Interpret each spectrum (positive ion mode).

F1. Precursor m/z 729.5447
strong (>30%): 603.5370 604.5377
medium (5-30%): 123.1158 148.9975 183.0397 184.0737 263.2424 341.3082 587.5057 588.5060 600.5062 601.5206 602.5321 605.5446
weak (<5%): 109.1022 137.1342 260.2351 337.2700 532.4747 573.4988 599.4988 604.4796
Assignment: [M+H]+ of C41H77O8P; a weak lead is CCCCCC=CCC=CCCCCCCCC(=O)OC(COC(=O)CCCCCCCCCCCCCCCCC)COP(=O)(O)OCC or something close to it. Confidence 0.61. Eluted at 534 s.
Structure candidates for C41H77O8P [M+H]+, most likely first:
CCCCCC=CCC=CCCCCCCCC(=O)OC(COC(=O)CCCCCCCCCCCCCCCCC)COP(=O)(O)OCC, p=61%
something else, p=39%
Peak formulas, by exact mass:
603.5370: C39H71O4+ (loss of C2H7O4P)
601.5206: C39H69O4+ (loss of C2H9O4P)
587.5057: C38H67O4+ (loss of C3H11O4P)
573.4988: C34H70O4P+ (loss of C7H8O4)
184.0737: C9H12O4+•
109.1022: C8H13+

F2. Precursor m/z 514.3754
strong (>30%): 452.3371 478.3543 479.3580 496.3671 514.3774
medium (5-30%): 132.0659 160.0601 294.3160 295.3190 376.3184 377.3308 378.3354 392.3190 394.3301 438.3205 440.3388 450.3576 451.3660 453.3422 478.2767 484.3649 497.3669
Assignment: Mass differences fit H2O to 496.3671, 2 H2O to 478.3543, CH2O2 + H2O to 450.3576. Small ions: 132.0659 C5H10NO3+. Eluted at 548 s.

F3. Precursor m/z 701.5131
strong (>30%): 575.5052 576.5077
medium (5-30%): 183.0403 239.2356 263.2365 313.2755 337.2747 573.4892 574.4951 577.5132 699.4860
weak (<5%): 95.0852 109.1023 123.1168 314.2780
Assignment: [M+H]+ of C39H73O8P; a weak lead is 1-palmitoyl-2-linoleoyl-glycero-3-phosphoethanol, CCCCCC=CCC=CCCCCCCCC(=O)OC(COC(=O)CCCCCCCCCCCCCCC)COP(=O)(O)OCC or something close to it. Class: Glycerophospholipids. Confidence 0.56. Eluted at 553 s.
Structure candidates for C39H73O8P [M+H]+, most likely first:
1-palmitoyl-2-linoleoyl-glycero-3-phosphoethanol, CCCCCC=CCC=CCCCCCCCC(=O)OC(COC(=O)CCCCCCCCCCCCCCC)COP(=O)(O)OCC, p=56%
CCCCCC=CCC=CCCCCCCCC(=O)OCC(COP(=O)(O)OCC)OC(=O)CCCCCCCCCCCCCCC, p=13%
CCCCCC=CCC=CCCCCCCCC(=O)OC(COC(=O)C(C)CCCCCCCCCCCCC)COP(=O)(O)OCC, p=3%
something else, p=28%
Peak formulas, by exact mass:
575.5052: C37H67O4+ (loss of C2H7O4P)
573.4892: C37H65O4+ (loss of C2H9O4P)
337.2747: C21H37O3+
313.2755: C19H37O3+
263.2365: C18H31O+
123.1168: C9H15+
95.0852: C7H11+

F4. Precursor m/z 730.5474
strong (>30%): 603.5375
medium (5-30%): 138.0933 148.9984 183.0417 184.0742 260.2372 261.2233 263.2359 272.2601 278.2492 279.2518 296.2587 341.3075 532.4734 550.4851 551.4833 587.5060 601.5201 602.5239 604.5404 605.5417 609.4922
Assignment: Mass differences fit C6H12O6 to 550.4851. Eluted at 560 s.

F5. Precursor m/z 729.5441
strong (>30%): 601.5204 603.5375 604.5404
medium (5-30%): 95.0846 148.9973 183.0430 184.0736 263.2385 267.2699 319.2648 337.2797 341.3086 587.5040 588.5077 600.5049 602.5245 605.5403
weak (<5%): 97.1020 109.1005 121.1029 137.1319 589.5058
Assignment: [M+H]+ of C41H77O8P; a weak lead is CCCCCC=CCC=CCCCCCCCC(=O)OC(COC(=O)CCCCCCCCCCCCCCCCC)COP(=O)(O)OCC or something close to it. Confidence 0.62. Eluted at 563 s.
Structure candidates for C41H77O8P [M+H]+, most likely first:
CCCCCC=CCC=CCCCCCCCC(=O)OC(COC(=O)CCCCCCCCCCCCCCCCC)COP(=O)(O)OCC, p=62%
something else, p=38%
Peak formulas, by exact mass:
603.5375: C39H71O4+ (loss of C2H7O4P)
601.5204: C39H69O4+ (loss of C2H9O4P)
587.5040: C38H67O4+ (loss of C3H11O4P)
319.2648: C21H35O2+
267.2699: C18H35O+
263.2385: C18H31O+
184.0736: C9H12O4+•
183.0430: C5H12O5P+
137.1319: C10H17+
109.1005: C8H13+
97.1020: C7H13+

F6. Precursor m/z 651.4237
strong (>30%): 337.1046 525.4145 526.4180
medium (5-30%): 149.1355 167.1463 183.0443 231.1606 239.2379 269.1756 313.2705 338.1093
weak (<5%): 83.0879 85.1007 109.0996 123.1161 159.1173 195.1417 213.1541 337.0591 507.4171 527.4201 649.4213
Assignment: Candidate ion formulas, none certain: C38H60NaO7+ (74% of fragment height). Eluted at 570 s.

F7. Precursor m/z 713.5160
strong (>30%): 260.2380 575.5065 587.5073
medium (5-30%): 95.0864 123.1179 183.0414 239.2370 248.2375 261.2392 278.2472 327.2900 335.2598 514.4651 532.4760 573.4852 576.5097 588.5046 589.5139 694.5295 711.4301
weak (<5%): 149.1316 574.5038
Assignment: Small ions: 123.1179 C9H15+, 95.0864 C7H11+. Eluted at 576 s.

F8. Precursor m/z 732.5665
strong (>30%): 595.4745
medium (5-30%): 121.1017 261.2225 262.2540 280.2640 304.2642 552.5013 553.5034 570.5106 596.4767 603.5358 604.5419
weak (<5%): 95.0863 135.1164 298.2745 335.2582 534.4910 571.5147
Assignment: Ion formula C40H78NO10+; adduct and structure open. Eluted at 584 s.

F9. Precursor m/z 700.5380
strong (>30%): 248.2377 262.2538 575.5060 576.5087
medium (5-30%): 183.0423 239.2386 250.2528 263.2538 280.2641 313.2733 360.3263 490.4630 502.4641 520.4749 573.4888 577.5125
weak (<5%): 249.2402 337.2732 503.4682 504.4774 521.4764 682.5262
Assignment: Likely the lipid HexCer 33:2;O3 (C39H73NO9, [M+H]+). Confidence 0.89. Eluted at 586 s.
Peak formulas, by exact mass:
682.5262: C39H72NO8+ (loss of H2O)
575.5060: C37H67O4+ (loss of C2H7NO5)
573.4888: C37H65O4+ (loss of C2H9NO5)
520.4749: C33H62NO3+ (loss of C6H12O6)
504.4774: C33H62NO2+ (loss of C6H12O7)
502.4641: C33H60NO2+ (loss of C6H14O7)
490.4630: C32H60NO2+
360.3263: C24H42NO+
337.2732: C21H37O3+
313.2733: C19H37O3+
280.2641: C18H34NO+
262.2538: C18H32N+
250.2528: C17H32N+
248.2377: C17H30N+
239.2386: C16H31O+

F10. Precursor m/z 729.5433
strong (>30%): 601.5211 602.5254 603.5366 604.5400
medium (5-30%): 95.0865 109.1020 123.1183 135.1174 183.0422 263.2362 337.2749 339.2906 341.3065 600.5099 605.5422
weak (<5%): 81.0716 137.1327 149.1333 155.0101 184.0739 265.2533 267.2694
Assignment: [M+H]+ of C41H77O8P; a weak lead is CCCCCC=CCC=CCCCCCCCC(=O)OC(COC(=O)CCCCCCCCCCCCCCCCC)COP(=O)(O)OCC or something close to it. Confidence 0.63. Eluted at 623 s.
Structure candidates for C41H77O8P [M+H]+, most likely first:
CCCCCC=CCC=CCCCCCCCC(=O)OC(COC(=O)CCCCCCCCCCCCCCCCC)COP(=O)(O)OCC, p=63%
something else, p=37%
Peak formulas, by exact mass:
603.5366: C39H71O4+ (loss of C2H7O4P)
601.5211: C39H69O4+ (loss of C2H9O4P)
600.5099: C39H68O4+•
341.3065: C21H41O3+
339.2906: C21H39O3+
337.2749: C21H37O3+
265.2533: C18H33O+
263.2362: C18H31O+
183.0422: C5H12O5P+
109.1020: C8H13+
95.0865: C7H11+

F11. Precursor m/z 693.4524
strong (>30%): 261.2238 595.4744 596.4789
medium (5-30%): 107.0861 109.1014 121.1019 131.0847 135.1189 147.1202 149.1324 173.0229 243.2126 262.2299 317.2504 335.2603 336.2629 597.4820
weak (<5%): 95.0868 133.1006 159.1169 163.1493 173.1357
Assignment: Likely the lipid PA 36:6 (C39H65O8P, [M+H]+). Confidence 0.74. Eluted at 636 s.
Peak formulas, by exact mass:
595.4744: C39H63O4+ (loss of H3PO4)
335.2603: C21H35O3+
243.2126: C18H27+
163.1493: C12H19+
159.1169: C12H15+
149.1324: C11H17+
133.1006: C10H13+
131.0847: C10H11+
121.1019: C9H13+
109.1014: C8H13+
107.0861: C8H11+

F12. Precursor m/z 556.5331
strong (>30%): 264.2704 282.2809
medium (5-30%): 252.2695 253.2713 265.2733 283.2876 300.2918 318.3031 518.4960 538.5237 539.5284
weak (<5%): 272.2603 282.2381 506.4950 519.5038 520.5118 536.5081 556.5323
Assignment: A weak lead: Cer 34:0;O3, C34H69NO4, [M+H]+. Confidence 0.59. Eluted at 661 s.
Peak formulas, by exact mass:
556.5323: C34H70NO4+ (precursor)
538.5237: C34H68NO3+ (loss of H2O)
300.2918: C18H38NO2+
282.2809: C18H36NO+
272.2603: C16H34NO2+
264.2704: C18H34N+
252.2695: C17H34N+

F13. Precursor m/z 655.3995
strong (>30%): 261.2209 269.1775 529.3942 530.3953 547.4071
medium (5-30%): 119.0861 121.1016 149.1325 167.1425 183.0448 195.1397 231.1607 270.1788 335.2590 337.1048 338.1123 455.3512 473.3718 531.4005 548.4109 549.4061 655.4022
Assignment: Small ions: 149.1325 C11H17+, 121.1016 C9H13+, 119.0861 C9H11+. Eluted at 662 s.

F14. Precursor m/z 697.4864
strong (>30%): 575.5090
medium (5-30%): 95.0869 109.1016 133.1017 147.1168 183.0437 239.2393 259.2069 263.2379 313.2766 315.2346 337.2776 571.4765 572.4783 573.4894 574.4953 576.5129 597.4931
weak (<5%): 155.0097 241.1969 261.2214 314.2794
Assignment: Small ions: 147.1168 C11H15+, 133.1017 C10H13+, 109.1016 C8H13+. Eluted at 667 s.

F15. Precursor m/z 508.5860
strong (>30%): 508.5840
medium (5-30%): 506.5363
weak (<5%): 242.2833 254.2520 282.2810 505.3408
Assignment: Best ion formula, uncertain: C35H74N+. This scan alone may not settle the call. Eluted at 668 s.

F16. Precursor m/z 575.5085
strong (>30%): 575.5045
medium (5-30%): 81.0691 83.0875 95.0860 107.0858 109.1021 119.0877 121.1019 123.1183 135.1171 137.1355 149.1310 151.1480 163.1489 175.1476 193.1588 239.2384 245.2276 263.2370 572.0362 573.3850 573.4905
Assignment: Best ion formula, uncertain: C37H67O4+. Confidence 0.56. Eluted at 669 s.
Peak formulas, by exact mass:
575.5045: C37H67O4+ (precursor)
263.2370: C18H31O+
245.2276: C18H29+
239.2384: C16H31O+
193.1588: C13H21O+
175.1476: C13H19+
163.1489: C12H19+
151.1480: C11H19+
121.1019: C9H13+
109.1021: C8H13+
107.0858: C8H11+
95.0860: C7H11+
81.0691: C6H9+

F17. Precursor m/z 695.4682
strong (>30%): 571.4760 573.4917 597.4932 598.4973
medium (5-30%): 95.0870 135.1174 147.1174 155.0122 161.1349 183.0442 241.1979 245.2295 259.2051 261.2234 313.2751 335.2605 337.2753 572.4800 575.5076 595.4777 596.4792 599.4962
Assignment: Best ion formula, uncertain: C37H69NaO8P+. This ion alone may not settle the call. Eluted at 670 s.

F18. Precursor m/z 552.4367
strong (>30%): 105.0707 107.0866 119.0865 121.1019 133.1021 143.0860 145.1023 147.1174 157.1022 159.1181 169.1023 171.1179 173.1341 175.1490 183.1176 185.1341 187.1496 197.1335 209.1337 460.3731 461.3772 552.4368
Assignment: Small ions: 171.1179 C13H15+, 169.1023 C13H13+, 159.1181 C12H15+, 157.1022 C12H13+, 147.1174 C11H15+, 145.1023 C11H13+, 143.0860 C11H11+, 133.1021 C10H13+, 121.1019 C9H13+, 119.0865 C9H11+, 107.0866 C8H11+, 105.0707 C8H9+. Eluted at 676 s.

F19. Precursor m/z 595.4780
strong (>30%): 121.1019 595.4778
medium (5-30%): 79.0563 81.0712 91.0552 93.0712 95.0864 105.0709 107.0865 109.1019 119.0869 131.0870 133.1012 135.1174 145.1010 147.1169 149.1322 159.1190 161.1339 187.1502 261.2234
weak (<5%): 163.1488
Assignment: Small ions: 163.1488 C12H19+, 149.1322 C11H17+, 147.1169 C11H15+, 145.1010 C11H13+, 133.1012 C10H13+, 121.1019 C9H13+, 109.1019 C8H13+, 107.0865 C8H11+, 105.0709 C8H9+, 95.0864 C7H11+, 91.0552 C7H7+. Eluted at 678 s.

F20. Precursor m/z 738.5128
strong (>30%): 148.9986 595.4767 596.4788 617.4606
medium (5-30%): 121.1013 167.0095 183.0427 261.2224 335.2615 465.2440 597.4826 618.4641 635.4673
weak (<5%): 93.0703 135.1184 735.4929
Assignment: Best ion formula, uncertain: C41H73NO8P+. Confidence 0.71. Eluted at 682 s.
Peak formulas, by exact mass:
617.4606: C37H64NO4P+•
595.4767: C39H63O4+ (loss of C2H10NO4P)
465.2440: C25H38O6P+
261.2224: C18H29O+
183.0427: C5H12O5P+
121.1013: C9H13+

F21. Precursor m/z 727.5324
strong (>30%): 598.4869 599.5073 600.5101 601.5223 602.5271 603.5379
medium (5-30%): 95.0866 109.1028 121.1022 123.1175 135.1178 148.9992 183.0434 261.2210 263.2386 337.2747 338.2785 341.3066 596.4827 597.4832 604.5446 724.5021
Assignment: [M+H]+ of C41H75O8P; a weak lead is CCCCCC=CCC=CCCCCCCCC(=O)OC(COC(=O)CCCCCCCC=CCCCCCCCC)COP(=O)(O)OCC or something close to it. Confidence 0.58. Eluted at 685 s.
Structure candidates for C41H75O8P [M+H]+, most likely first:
CCCCCC=CCC=CCCCCCCCC(=O)OC(COC(=O)CCCCCCCC=CCCCCCCCC)COP(=O)(O)OCC, p=58%
CCCCCC=CCC=CCCCCCCCCCC(=O)OC(COC(=O)CCCCCCCC=CCCCCCC)COP(=O)(O)OCC, p=4%
something else, p=38%
Peak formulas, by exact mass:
604.5446: C39H72O4+•
603.5379: C39H71O4+ (loss of C2H5O4P)
601.5223: C39H69O4+ (loss of C2H7O4P)
599.5073: C39H67O4+ (loss of C2H9O4P)
596.4827: C39H64O4+•
341.3066: C21H41O3+
337.2747: C21H37O3+
263.2386: C18H31O+
261.2210: C18H29O+
183.0434: C12H7O2+
148.9992: C4H6O4P+
123.1175: C9H15+
121.1022: C9H13+
95.0866: C7H11+

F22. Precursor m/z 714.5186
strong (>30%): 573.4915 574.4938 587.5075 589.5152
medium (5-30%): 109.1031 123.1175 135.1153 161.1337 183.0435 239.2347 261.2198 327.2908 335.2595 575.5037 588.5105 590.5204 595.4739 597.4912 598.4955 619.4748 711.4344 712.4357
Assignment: Small ions: 161.1337 C12H17+, 123.1175 C9H15+. Eluted at 689 s.

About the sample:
Source given for the study: food metagenome
Acquired on: maXis
This injection: food type: Squash_summer_yellow_raw; setting: food; extract: ethanol; method: C18 RP-UHPLC, positive mode, Bruker maXis Impact; material: gold bar zucchini
Data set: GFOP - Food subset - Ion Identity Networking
